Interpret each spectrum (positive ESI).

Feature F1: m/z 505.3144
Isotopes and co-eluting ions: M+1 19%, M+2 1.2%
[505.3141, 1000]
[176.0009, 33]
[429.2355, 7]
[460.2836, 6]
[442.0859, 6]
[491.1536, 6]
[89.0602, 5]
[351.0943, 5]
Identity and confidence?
Likely multiply charged ion. This ion alone may not settle the call. Retention time: 8.3 min. CE 15.

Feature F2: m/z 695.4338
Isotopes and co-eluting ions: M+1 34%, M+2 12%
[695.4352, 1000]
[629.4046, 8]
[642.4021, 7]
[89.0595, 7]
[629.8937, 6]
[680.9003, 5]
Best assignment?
Likely multiply charged ion. This ion alone may not settle the call. Retention time: 8.4 min. CE 15.

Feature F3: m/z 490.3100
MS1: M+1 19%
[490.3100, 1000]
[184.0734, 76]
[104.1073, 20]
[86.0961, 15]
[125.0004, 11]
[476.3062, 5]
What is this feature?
No formula scored well. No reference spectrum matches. Retention time: 8.5 min. CE 15.

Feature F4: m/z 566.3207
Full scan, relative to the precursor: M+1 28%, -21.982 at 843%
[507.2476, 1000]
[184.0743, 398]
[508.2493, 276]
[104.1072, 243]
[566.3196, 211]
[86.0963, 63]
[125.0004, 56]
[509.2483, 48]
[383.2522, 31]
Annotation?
A weak lead: LPC 20:4, C28H50NO7P, [M+Na]+. Retention time: 8.6 min. CE 15.
Peak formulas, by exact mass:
86.0963 C5H12N+
104.1072 C5H14NO+
507.2476 C25H41NaO7P+ (C3H9N lost)
566.3196 C28H50NNaO7P+ precursor

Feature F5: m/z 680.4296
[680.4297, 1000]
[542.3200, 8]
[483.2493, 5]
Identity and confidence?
Likely multiply charged ion. This ion alone may not settle the call. The spectrum may be mixed. Retention time: 8.6 min. CE 15.

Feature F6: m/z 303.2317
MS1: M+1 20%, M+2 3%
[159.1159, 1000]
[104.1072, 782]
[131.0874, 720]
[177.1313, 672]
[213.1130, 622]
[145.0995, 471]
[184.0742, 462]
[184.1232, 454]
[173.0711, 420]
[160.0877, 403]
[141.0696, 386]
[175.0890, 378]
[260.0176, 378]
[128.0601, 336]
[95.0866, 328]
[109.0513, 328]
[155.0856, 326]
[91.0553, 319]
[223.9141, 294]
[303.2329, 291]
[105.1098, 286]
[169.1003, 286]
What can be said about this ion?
No formula scored well. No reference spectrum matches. Retention time: 8.8 min. CE 15.

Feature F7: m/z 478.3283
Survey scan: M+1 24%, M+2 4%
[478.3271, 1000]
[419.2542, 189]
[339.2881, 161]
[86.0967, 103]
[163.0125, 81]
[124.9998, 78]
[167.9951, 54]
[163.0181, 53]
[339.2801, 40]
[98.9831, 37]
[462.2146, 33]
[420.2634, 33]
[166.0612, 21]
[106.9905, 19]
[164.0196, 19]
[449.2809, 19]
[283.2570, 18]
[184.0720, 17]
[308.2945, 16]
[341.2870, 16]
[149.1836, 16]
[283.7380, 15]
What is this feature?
A weak lead: LPC 16:0, C24H50NO7P, [M+H-H2O]+. Retention time: 8.9 min. CE 15.
Peak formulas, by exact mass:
86.0967 C5H12N+
106.9905 C2H4O3P+
124.9998 C2H6O4P+
308.2945 C20H38NO+
339.2881 C21H39O3+
419.2542 C21H40O6P+ (C3H9N lost)
478.3271 C24H49NO6P+ precursor

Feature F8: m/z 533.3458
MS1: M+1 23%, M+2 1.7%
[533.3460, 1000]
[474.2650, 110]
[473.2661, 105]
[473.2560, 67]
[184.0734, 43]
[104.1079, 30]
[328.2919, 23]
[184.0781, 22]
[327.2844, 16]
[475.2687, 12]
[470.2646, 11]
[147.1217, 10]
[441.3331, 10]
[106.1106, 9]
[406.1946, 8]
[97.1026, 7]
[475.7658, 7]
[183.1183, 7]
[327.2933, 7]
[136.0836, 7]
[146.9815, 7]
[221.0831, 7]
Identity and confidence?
No formula scored well. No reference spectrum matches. Retention time: 9.2 min. CE 15.

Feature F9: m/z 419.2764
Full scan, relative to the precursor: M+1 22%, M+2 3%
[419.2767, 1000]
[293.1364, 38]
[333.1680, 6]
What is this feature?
Best ion formula, uncertain: C23H40NaO5+. This scan alone may not settle the call. Retention time: 9.4 min. CE 15.
Possible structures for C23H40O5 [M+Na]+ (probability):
0.10 Pimilprost, CCCCC(C)CC(O)C=CC1C(O)CC2CC(CCOCC(=O)OC)CC21
0.90 none of these
Peak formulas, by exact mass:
293.1364 C14H22NaO5+
333.1680 C17H26NaO5+ (C6H14 lost)
419.2767 C23H40NaO5+ precursor

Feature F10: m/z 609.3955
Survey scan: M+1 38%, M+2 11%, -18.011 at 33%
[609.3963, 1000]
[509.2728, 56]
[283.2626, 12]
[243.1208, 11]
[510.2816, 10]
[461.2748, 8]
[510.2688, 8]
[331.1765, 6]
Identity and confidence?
Formula candidates: C32H58NaO9+ (score 0.41, explains 89%). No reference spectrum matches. Retention time: 9.5 min. CE 15.

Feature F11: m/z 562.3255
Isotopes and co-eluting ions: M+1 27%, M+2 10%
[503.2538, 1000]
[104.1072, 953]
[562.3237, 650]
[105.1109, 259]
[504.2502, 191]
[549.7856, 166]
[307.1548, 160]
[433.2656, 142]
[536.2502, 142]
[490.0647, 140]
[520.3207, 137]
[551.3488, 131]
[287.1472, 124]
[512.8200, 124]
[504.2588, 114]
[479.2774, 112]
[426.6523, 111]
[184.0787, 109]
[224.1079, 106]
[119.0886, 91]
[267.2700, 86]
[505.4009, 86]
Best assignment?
Likely the lipid LPC 18:0 (C26H54NO7P, [M+K]+). Retention time: 9.6 min. CE 15.
Peak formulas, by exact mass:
104.1072 C5H14NO+
267.2700 C18H35O+
503.2538 C23H45KO7P+ (C3H9N lost)
504.2502 C22H44KNO7P+ (C4H10 lost)
520.3207 C24H52KNO6P+ (C2H2O lost)
562.3237 C26H54KNO7P+ precursor

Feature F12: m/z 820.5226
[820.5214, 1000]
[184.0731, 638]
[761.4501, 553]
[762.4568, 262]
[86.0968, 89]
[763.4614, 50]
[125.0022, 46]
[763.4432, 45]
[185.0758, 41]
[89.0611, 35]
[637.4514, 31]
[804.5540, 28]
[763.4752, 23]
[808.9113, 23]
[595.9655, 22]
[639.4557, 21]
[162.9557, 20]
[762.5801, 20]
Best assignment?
Best ion formula, uncertain: C42H81KNNaO8P+. This ion alone may not settle the call. The spectrum may be mixed. Retention time: 9.7 min. CE 15.
Peak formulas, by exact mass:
86.0968 C5H12N+
761.4501 C39H72KNaO8P+ (C3H9N lost)
820.5214 C42H81KNNaO8P+ precursor

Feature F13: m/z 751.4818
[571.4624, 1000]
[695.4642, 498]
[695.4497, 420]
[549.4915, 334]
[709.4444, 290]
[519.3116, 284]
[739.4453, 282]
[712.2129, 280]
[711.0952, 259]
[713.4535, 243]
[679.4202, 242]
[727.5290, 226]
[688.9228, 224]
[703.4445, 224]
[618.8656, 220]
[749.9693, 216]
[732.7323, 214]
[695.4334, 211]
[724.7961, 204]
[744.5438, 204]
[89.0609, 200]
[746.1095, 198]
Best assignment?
Likely multiply charged ion. This ion alone may not settle the call. The spectrum may be mixed. Retention time: 9.7 min. CE 15.

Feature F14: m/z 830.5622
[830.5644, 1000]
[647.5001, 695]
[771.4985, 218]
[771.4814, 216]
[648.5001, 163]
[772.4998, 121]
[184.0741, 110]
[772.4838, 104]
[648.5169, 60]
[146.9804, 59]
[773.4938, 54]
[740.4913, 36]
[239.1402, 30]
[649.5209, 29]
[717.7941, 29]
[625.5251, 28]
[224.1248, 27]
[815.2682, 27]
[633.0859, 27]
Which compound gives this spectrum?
Likely the lipid PC 38:5 (C46H82NO8P, [M+Na]+). This scan alone may not settle the call. The spectrum may be mixed. Retention time: 9.7 min. CE 15.
Peak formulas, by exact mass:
771.4985 C43H73NaO8P+ (C3H9N lost)
772.4998 C43H74NaO8P+•
830.5644 C46H82NNaO8P+ precursor

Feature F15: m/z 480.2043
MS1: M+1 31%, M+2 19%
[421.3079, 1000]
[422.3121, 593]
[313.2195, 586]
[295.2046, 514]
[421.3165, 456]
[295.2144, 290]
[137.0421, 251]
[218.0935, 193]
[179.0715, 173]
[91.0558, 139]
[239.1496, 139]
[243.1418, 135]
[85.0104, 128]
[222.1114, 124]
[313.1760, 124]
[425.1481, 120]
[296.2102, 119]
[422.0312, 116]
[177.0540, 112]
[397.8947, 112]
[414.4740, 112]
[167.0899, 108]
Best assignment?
No formula scored well. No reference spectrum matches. Retention time: 10.6 min. CE 15.

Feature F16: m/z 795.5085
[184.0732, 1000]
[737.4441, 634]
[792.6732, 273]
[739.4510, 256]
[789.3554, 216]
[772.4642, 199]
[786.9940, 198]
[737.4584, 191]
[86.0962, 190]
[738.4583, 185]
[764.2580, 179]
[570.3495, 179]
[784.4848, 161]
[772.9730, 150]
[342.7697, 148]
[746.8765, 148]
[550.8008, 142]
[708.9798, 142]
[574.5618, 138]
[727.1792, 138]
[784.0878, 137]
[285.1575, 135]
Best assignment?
No formula scored well. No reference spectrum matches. The spectrum may be mixed. Retention time: 10.9 min. CE 15.

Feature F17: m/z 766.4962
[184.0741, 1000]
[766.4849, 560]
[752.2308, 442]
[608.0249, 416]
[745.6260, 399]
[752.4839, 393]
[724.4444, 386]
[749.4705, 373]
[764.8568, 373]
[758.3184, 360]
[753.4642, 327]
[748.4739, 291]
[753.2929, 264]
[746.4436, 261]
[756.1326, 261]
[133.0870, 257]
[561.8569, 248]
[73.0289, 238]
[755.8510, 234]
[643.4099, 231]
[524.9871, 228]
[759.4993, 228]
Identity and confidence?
Losses from the precursor: NH3 to 749.4705. No formula scored well. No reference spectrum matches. The spectrum may be mixed. Retention time: 11.1 min. CE 15.

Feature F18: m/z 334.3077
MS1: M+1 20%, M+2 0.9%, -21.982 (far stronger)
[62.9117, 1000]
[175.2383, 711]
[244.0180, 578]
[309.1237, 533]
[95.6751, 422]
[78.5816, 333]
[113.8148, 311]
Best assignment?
The ion is C20H41NNaO+. This ion alone may not settle the call. Much of the strong signal is not assigned to this ion. Retention time: 11.2 min. CE 15.

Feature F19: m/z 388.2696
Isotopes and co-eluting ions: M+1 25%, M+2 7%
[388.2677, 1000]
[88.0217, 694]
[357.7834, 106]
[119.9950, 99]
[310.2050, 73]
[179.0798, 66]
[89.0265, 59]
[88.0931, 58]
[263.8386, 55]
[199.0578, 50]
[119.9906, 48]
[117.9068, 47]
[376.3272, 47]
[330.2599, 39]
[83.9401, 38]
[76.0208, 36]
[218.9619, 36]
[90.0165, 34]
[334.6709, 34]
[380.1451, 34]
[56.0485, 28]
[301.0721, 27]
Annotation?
Formula candidates: C21H42NOS2+ (score 0.39, explains 48%). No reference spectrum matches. Retention time: 11.6 min. CE 15.

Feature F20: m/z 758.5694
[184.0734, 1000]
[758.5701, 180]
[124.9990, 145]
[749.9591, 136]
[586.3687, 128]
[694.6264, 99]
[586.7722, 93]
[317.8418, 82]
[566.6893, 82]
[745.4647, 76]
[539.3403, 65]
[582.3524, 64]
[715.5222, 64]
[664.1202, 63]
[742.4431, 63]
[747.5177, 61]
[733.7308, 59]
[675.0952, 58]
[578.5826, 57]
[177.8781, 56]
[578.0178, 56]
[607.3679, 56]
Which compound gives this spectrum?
Likely formula C42H80NO8P ([M+H]+, ion C42H81NO8P+). Class: Glycerophospholipids. The spectrum may be mixed. Retention time: 12.0 min. CE 15.
Peak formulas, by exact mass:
184.0734 C5H15NO4P+
586.3687 C31H55O8P+•
758.5701 C42H81NO8P+ precursor

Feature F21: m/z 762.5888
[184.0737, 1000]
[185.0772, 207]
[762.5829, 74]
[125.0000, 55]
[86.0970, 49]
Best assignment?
Likely the lipid PC 34:1 (C42H82NO8P, [M+H]+). The selected precursor is its M+2 isotope peak. The spectrum may be mixed. Retention time: 12.6 min. CE 15.

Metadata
MS platform: Waters SYNAPT G2-S
